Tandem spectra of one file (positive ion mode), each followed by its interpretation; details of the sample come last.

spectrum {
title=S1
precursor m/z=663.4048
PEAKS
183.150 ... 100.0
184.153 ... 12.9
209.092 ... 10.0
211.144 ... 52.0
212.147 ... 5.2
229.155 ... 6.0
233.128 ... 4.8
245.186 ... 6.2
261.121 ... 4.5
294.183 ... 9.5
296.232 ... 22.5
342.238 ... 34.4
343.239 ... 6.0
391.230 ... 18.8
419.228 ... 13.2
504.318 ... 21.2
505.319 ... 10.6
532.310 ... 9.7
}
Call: Ion C33H55N6O8+, likely [M+H]+ of C33H54N6O8; structure open. tR 6.1 min.
Peak formulas, by exact mass: 532.310 = C27H42N5O6+; 419.228 = C21H31N4O5+; 342.238 = C17H32N3O4+; 296.232 = C16H30N3O2+; 245.186 = C12H25N2O3+; 233.128 = C13H17N2O2+; 229.155 = C11H21N2O3+; 211.144 = C11H19N2O2+; 209.092 = C10H13N2O3+

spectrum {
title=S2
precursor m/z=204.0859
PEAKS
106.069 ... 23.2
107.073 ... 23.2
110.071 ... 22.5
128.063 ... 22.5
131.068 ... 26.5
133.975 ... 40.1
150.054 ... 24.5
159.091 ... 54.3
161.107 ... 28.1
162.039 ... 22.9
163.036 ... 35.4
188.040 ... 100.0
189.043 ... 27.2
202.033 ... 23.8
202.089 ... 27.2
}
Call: Precursor loses C3H6 to 162.039, 3 H2O to 150.054. No formula scored well. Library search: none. tR 10.8 min.

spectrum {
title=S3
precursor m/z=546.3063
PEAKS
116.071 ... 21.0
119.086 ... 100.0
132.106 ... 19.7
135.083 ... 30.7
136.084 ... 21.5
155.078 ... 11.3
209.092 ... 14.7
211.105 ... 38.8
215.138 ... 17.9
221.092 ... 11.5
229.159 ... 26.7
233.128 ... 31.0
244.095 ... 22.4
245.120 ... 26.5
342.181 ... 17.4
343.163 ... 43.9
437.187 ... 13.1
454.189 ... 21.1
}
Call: Small ions: 119.086 C9H11+, 116.071 C5H10NO2+. No formula scored well. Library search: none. tR 7.6 min.

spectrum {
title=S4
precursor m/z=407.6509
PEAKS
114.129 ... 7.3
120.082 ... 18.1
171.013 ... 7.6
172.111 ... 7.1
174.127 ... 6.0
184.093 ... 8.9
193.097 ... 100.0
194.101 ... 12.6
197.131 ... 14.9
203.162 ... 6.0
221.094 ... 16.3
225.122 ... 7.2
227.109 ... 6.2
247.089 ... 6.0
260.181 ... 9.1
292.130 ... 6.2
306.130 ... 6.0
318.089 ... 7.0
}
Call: Small ions: 174.127 C12H16N+, 172.111 C12H14N+. No formula scored well. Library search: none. tR 7.1 min.

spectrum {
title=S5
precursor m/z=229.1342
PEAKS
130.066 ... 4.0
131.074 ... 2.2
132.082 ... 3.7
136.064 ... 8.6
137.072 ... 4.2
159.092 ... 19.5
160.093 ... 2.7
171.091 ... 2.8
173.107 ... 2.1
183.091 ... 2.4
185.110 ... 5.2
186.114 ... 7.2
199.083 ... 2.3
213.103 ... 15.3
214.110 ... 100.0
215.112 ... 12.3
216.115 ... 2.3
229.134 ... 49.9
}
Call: [M+H]+ of C14H16N2O, probably Aureusimine B, CC(C)c1ncc(Cc2ccccc2)[nH]c1=O. tR 6.8 min.
Peak formulas, by exact mass: 229.134 = C14H17N2O+ precursor; 214.110 = C13H14N2O+•; 213.103 = C13H13N2O+ (CH4 lost); 159.092 = C10H11N2+ (C4H6O lost)
Candidates for C14H16N2O [M+H]+, with the chance of each: 72% Aureusimine B, CC(C)c1ncc(Cc2ccccc2)[nH]c1=O; 28% none of these

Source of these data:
Organism or sample type: Staphylococcus aureus
Instrument: maXis
Strain: JE2
Medium: BHI liquid medium
Treatment: monoculture
Method: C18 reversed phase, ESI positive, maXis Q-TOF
Material: culture supernatant XAD16 extract
Setting: anaerobic culture
Dataset: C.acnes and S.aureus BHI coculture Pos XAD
